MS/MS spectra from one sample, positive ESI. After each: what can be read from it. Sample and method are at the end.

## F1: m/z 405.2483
125.0962 ... 100 "C8H13O+" / 97.1013 ... 81 "C7H13+" / 387.2380 ... 72 "C20H35O7+" / 189.1122 ... 72 "C9H17O4+" / 245.1383 ... 44 "C12H21O5+" / 227.1278 ... 41 "C12H19O4+" / 217.1437 ... 38 "C11H21O4+" / 107.0856 ... 28 "C8H11+" / 55.0548 ... 25 "C4H7+" / 83.0857 ... 25 "C6H11+"
Call: Best ion formula, uncertain: C20H37O8+. Eluted at 180 s.

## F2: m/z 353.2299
353.2303 ... 100 "C20H33O5+ precursor" / 209.1168 ... 14 "C12H17O3+" / 155.0706 ... 7 "C8H11O3+" / 173.0809 ... 7 "C8H13O4+" / 337.2520 ... 7 / 95.0858 ... 6 "C7H11+" / 81.0701 ... 5 "C6H9+" / 107.0857 ... 5 "C8H11+" / 123.0805 ... 5 "C8H11O+" / 99.0440 ... 5 "C5H7O2+"
Call: Best ion formula, uncertain: C20H33O5+. A better scan would help confirm this. Confidence 0.76. Eluted at 181 s.

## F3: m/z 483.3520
126.0220 ... 100 / 412.2849 ... 42 / 464.2835 ... 36 / 201.1639 ... 28 "C15H21+" / 430.2954 ... 25 / 215.1798 ... 25 "C16H23+" / 161.1328 ... 24 "C12H17+" / 81.0701 ... 23 "C6H9+" / 107.0856 ... 23 "C8H11+" / 95.0856 ... 23 "C7H11+"
Call: Composition C24H51O9+; not identified further. A better scan would help confirm this. Confidence 0.93. Eluted at 182 s.

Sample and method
Organism: Homo sapiens
MS platform: Q Exactive
Study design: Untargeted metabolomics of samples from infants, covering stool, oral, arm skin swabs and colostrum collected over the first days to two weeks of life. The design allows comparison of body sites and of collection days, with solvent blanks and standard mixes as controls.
Time: day 2
Material: feces
Method: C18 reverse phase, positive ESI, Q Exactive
Extract: ethanol-water (9:1)
